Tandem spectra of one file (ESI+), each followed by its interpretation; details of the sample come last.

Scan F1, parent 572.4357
177.1120=17% "C8H17O4+"
133.0856=85% "C6H13O3+"
131.0700=13% "C6H11O3+"
111.1163=16% "C8H15+"
107.0699=6% "C4H11O3+"
97.1009=9% "C7H13+"
89.0593=100% "C4H9O2+"
83.0851=7% "C6H11+"
69.0694=6% "C5H9+"
59.0489=6% "C3H7O+"
Result: Likely formula C28H58O10 ([M+NH4]+, ion C28H62NO10+). Class: Organooxygen compounds. tR 14.6 min.
Ranked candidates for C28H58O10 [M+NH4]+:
- CCCCCCCCCCC(O)COCCOCCOCCOCCOCCOCCOCCOCCO (19%)
- OCCCCCCCCCCCCOCCOCCOCCOCCOCCOCCOCCOCCO (in silico) (11%)
- not listed (70%)

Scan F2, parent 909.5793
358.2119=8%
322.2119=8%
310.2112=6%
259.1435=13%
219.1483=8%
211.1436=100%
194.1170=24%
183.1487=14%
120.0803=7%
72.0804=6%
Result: Small ions: 120.0803 C8H10N+, 72.0804 C4H10N+. Formula: undetermined. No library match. tR 13.4 min.

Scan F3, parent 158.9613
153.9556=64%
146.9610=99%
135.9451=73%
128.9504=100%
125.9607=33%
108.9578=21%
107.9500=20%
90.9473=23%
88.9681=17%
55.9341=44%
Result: Likely inorganic or metal-containing ion. tR 15.9 min.

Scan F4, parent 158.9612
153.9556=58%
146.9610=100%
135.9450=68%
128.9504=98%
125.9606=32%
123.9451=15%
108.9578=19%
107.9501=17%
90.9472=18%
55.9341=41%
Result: Likely inorganic or metal-containing ion. tR 16.2 min.

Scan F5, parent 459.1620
459.1620=100% "C22H28NaO9+ precursor"
373.0894=48% "C17H18NaO8+"
279.2101=5%
257.0782=24% "C13H14NaO4+"
235.0965=16% "C13H15O4+"
225.0728=10% "C9H14NaO5+"
157.0570=5%
149.0231=18% "C8H5O3+"
135.0793=7% "C9H11O+"
89.0595=9% "C4H9O2+"
Result: Likely formula C22H28O9 ([M+Na]+, ion C22H28NaO9+). tR 14.7 min.

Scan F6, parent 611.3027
611.3009=47% "C29H48NaO12+ precursor"
437.2136=58% "C21H34NaO8+"
423.1976=100% "C20H32NaO8+"
227.1273=46% "C12H19O4+"
213.1116=12% "C11H17O4+"
211.0937=90% "C9H16NaO4+"
197.0779=36% "C8H14NaO4+"
189.1105=14%
175.0961=12% "C8H15O4+"
125.0953=10% "C8H13O+"
Result: Tentative composition C29H48NaO12+. tR 16.2 min.

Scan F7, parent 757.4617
757.4611=44% "C42H65N2O10+ precursor"
739.4517=20% "C42H63N2O9+"
706.1872=4%
697.4388=100% "C40H61N2O8+"
679.4297=54% "C40H59N2O7+"
661.4211=22% "C40H57N2O6+"
643.4030=8%
308.2202=14% "C18H30NO3+"
248.1996=19% "C16H26NO+"
112.1110=7% "C7H14N+"
Result: Likely formula C42H64N2O10 ([M+H]+, ion C42H65N2O10+). tR 13.7 min.
Ranked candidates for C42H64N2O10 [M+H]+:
- CNCCNCC1(O)C2OC(=O)C=C2C2C(CC3(O)C2(C)CCC2C3(O)CC3CC(C(C)C4CCCC4)CCC4C(O)CCC2(C=O)C34OC(C)=O)C1O (in silico) (5%)
- CNCCNCC1(O)C2OC(=O)C=C2C2C(CC3(OC(C)=O)C2(C)CCC2C3(O)CC3CC(C(C)C4CCCC4)CCC4C(O)CCC2(C=O)C34O)C1O (in silico) (3%)
- CNCCNCC1(O)C2OC(=O)C=C2C2C(CC3(O)C2(C)CCC2C3(O)CC3CC(C(C)C4CCCC4)CCC4C(OC(C)=O)CCC2(C=O)C34O)C1O (in silico) (3%)
- not listed (89%)

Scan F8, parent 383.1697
293.1378=24% "C16H21O5+"
253.1066=49% "C13H17O5+"
207.0649=16% "C11H11O4+"
185.0445=10% "C8H9O5+"
167.0336=100% "C8H7O4+"
149.0231=71% "C8H5O3+"
131.0703=6% "C6H11O3+"
79.0540=7% "C6H7+"
69.0698=5% "C5H9+"
59.0488=17% "C3H7O+"
Result: Likely formula C19H26O8 ([M+H]+, ion C19H27O8+). Class: Benzene and substituted derivatives. tR 13.3 min.

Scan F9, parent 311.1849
237.1118=52% "C13H17O4+"
209.1168=100% "C12H17O3+"
153.0543=5% "C8H9O3+"
Result: Likely formula C17H26O5 ([M+H]+, ion C17H27O5+). tR 15.0 min.

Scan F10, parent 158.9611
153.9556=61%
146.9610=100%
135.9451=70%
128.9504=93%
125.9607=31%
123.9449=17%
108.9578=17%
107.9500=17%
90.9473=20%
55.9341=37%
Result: Likely inorganic or metal-containing ion. tR 16.2 min.

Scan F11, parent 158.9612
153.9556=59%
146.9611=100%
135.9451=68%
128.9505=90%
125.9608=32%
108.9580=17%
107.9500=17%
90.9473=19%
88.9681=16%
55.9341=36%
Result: Likely inorganic or metal-containing ion. tR 14.8 min.

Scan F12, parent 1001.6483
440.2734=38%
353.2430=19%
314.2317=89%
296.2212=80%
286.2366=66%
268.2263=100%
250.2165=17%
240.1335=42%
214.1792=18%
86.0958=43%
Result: Small ions: 86.0958 C5H12N+. Formula: undetermined. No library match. tR 15.4 min.

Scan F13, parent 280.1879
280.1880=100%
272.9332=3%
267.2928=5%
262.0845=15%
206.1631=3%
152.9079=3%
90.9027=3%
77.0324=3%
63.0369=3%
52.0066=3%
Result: Composition C14H27NNaO3+; not identified further. This ion alone may not settle the call. tR 14.8 min.

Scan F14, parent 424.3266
157.1221=85% "C9H17O2+"
117.0906=17% "C6H13O2+"
115.0752=76% "C6H11O2+"
99.0801=43% "C6H11O+"
97.0648=13% "C6H9O+"
81.0696=20% "C6H9+"
75.0436=7% "C3H7O2+"
59.0489=36% "C3H7O+"
57.0332=100% "C3H5O+"
Result: [M+NH4]+ of C21H42O7; best candidate, uncertain: C=CCOCC(C)OCC(C)OCC(C)OCC(C)OCC(C)OCC(C)O. Class: Organooxygen compounds. tR 15.2 min.
Ranked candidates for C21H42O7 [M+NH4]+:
- C=CCOCC(C)OCC(C)OCC(C)OCC(C)OCC(C)OCC(C)O (62%)
- C=CCOC(C)COC(C)COC(C)COC(C)COC(C)COC(C)CO (in silico) (3%)
- not listed (35%)

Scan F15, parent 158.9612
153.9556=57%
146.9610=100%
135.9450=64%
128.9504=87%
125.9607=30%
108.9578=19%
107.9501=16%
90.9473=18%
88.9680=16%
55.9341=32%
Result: Likely inorganic or metal-containing ion. tR 15.2 min.

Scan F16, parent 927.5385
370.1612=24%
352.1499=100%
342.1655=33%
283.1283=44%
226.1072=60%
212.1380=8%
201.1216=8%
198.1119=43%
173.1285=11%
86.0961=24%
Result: Small ions: 173.1285 C8H17N2O2+, 86.0961 C5H12N+. Formula: undetermined. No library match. tR 13.6 min.

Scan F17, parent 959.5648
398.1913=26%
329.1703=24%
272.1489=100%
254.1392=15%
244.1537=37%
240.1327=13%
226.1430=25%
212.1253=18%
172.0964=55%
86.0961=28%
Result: Small ions: 172.0964 C8H14NO3+, 86.0961 C5H12N+. Formula: undetermined. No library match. tR 13.8 min.

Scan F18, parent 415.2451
243.0987=33% "C8H20O6P+"
199.0726=48% "C6H16O5P+"
143.0101=100% "C2H8O5P+"
124.9995=25% "C2H6O4P+"
101.0957=32% "C6H13O+"
98.9838=44% "H4O4P+"
83.0852=20% "C6H11+"
71.0489=11% "C4H7O+"
57.0696=18% "C4H9+"
55.0539=15% "C4H7+"
Result: Likely formula C18H39O8P ([M+H]+, ion C18H40O8P+). Class: Organic phosphoric acids and derivatives. tR 14.9 min.
Ranked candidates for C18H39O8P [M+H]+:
- bis(2-butoxyethyl) 2-(3-hydroxybutoxy)ethyl phosphate, CCCCOCCOP(=O)(OCCOCCCC)OCCOCCC(C)O (30%)
- bis(2-butoxyethyl) 2-(2-hydroxybutoxy)ethyl phosphate, CCCCOCCOP(=O)(OCCOCCCC)OCCOCC(O)CC (in silico) (6%)
- bis(2-butoxyethyl) 2-(4-hydroxybutoxy)ethyl phosphate, CCCCOCCOP(=O)(OCCOCCCC)OCCOCCCCO (5%)
- bis(2-butoxyethyl) 2-(1-hydroxybutoxy)ethyl phosphate, CCCCOCCOP(=O)(OCCOCCCC)OCCOC(O)CCC (5%)
- not listed (54%)

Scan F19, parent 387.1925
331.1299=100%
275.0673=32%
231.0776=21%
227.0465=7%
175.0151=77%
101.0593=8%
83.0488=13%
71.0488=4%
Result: Neutral losses: C4H8 to 331.1299. Formula candidates: C19H32O6P+, score 0.62; C24H28NaO3+, score 0.13. Under C19H32O6P+: assigned ions: 331.1299 C15H24O6P+, 275.0673 C11H16O6P+, 231.0776 C10H16O4P+, 227.0465 C10H12O4P+, 175.0151 C6H8O4P+, 101.0593 C5H9O2+, 83.0488 C5H7O+, 71.0488 C4H7O+. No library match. tR 16.1 min.

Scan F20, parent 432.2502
387.1916=8% "C19H32O6P+"
331.1296=100% "C15H24O6P+"
275.0678=11% "C11H16O6P+"
231.0781=6% "C10H16O4P+"
175.0151=16% "C6H8O4P+"
Result: Tentative composition C21H39NO6P+. This ion alone may not settle the call. tR 16.1 min.

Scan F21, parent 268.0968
268.0966=100% "C16H14NO3+ precursor"
240.1020=2% "C15H14NO2+"
222.0405=2%
212.1069=11% "C14H14NO+"
104.9227=1%
69.0322=1%
Result: Tentative composition C16H14NO3+. tR 16.0 min.
Ranked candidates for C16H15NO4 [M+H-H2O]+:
- Coumarin 343, O=C(O)c1cc2cc3c4c(c2oc1=O)CCCN4CCC3 (30%)
- not listed (70%)

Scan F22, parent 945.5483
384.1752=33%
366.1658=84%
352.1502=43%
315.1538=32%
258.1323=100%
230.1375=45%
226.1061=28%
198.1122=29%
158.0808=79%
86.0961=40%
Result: Small ions: 158.0808 C7H12NO3+, 86.0961 C5H12N+. Formula: undetermined. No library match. tR 13.4 min.

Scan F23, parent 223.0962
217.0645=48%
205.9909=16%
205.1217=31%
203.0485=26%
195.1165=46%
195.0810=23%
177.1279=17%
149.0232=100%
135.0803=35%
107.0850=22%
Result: Likely formula C12H14O4 ([M+H]+, ion C12H15O4+). tR 14.0 min.

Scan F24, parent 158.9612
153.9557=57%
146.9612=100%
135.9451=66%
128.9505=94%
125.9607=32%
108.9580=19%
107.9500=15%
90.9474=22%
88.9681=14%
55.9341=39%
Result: Likely inorganic or metal-containing ion. tR 14.1 min.

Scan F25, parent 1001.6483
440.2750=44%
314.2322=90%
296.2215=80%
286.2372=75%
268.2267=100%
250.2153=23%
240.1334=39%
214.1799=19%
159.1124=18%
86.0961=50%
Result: Small ions: 159.1124 C7H15N2O2+, 86.0961 C5H12N+. Formula: undetermined. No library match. tR 15.3 min.

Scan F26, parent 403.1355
403.1350=100% "C19H24NaO8+ precursor"
303.0823=15% "C14H16NaO6+"
289.0677=11% "C13H14NaO6+"
227.0283=3%
195.1133=2%
158.1794=3%
137.0557=4%
134.0111=2%
102.1382=3%
81.8834=2%
Result: Tentative composition C19H24NaO8+. This scan alone may not settle the call. tR 13.7 min.
Ranked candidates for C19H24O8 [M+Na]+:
- 3,15-Diacetyldeoxynivalenol, CC(=O)OCC12C(C=C(C)C(=O)C1O)OC1C(OC(C)=O)CC2(C)C12CO2 (5%)
- 8-Oxodiacetoxyscirpenol, CC(=O)OCC12CC(=O)C(C)=CC1OC1C(O)C(OC(C)=O)C2(C)C12CO2 (5%)
- not listed (90%)

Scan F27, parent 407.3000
186.2198=6%
157.1220=38% "C9H17O2+"
117.0904=13% "C6H13O2+"
115.0750=64% "C6H11O2+"
99.0800=27% "C6H11O+"
97.0646=20% "C6H9O+"
81.0694=22% "C6H9+"
75.0434=7% "C3H7O2+"
59.0488=43% "C3H7O+"
57.0332=100% "C3H5O+"
Result: [M+H]+ of C21H42O7; best candidate, uncertain: C=CCOCC(C)OCC(C)OCC(C)OCC(C)OCC(C)OCC(C)O. Class: Organooxygen compounds. tR 15.2 min.
Ranked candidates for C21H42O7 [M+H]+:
- C=CCOCC(C)OCC(C)OCC(C)OCC(C)OCC(C)OCC(C)O (55%)
- not listed (45%)

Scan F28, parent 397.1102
397.1094=29% "C22H21O5S+ precursor"
316.1446=12% "C22H20O2+•"
315.1372=21% "C22H19O2+"
313.1215=9% "C22H17O2+"
301.1218=54% "C21H17O2+"
289.0522=38% "C15H13O4S+"
275.0366=100% "C14H11O4S+"
153.0000=11% "C7H5O2S+"
137.0594=13% "C8H9O2+"
123.0437=10% "C7H7O2+"
Result: Likely formula C22H20O5S ([M+H]+, ion C22H21O5S+). tR 13.9 min.

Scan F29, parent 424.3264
157.1219=89% "C9H17O2+"
117.0906=22% "C6H13O2+"
115.0750=76% "C6H11O2+"
99.0799=38% "C6H11O+"
97.0644=14% "C6H9O+"
81.0695=19% "C6H9+"
69.0693=4% "C5H9+"
59.0488=36% "C3H7O+"
57.0332=100% "C3H5O+"
Result: [M+NH4]+ of C21H42O7; best candidate, uncertain: C=CCOCC(C)OCC(C)OCC(C)OCC(C)OCC(C)OCC(C)O. Class: Organooxygen compounds. tR 15.2 min.
Ranked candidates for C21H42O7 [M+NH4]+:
- C=CCOCC(C)OCC(C)OCC(C)OCC(C)OCC(C)OCC(C)O (62%)
- C=CCOC(C)COC(C)COC(C)COC(C)COC(C)COC(C)CO (in silico) (3%)
- not listed (35%)

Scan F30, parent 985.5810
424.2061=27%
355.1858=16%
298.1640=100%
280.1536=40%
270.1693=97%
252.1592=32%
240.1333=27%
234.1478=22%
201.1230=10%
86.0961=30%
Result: Small ions: 86.0961 C5H12N+. Formula: undetermined. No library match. tR 14.1 min.

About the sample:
Source given for the study: environmental samples
Mass spectrometer: Q Exactive
Preparation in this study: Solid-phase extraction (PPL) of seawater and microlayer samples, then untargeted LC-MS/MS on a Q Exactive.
Study design: Marine mesocosm experiment with a phytoplankton bloom, sampling dissolved organic matter, total organic matter, sea surface microlayer and filters over about six weeks. Runs are dated daily, so the design is a time course across sample types.
Setting: seaspray mesocosm
Extract: solid-phase extraction (PPL)
Material: sea surface microlayer
Data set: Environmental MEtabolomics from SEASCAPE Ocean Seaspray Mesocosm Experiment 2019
